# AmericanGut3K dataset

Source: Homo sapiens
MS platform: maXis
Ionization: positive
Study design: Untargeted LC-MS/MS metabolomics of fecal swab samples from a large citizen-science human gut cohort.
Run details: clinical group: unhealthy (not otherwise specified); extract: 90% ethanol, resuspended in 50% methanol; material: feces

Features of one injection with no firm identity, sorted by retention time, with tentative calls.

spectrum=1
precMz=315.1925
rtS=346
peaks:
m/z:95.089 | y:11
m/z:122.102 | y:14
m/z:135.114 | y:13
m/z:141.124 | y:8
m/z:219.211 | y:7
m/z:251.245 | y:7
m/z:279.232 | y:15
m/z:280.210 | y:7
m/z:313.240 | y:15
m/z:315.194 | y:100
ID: Composition C18H28NaO3+; not identified further. Another ion of the same compound would help confirm this.

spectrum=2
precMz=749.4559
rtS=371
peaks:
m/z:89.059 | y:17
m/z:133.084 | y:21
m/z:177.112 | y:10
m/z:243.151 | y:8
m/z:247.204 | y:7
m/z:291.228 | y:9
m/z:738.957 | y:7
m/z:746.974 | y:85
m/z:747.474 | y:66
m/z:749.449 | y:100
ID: Low-mass fragments fit 89.059 C4H9O2+.

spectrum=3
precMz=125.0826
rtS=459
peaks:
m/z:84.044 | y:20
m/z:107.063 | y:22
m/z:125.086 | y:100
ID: Ion formula probably C5H9N4+. This scan alone may not settle the call.

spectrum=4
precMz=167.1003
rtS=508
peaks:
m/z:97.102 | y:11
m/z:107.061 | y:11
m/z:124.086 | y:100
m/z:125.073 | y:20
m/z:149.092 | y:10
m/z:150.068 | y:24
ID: No confident match or formula.
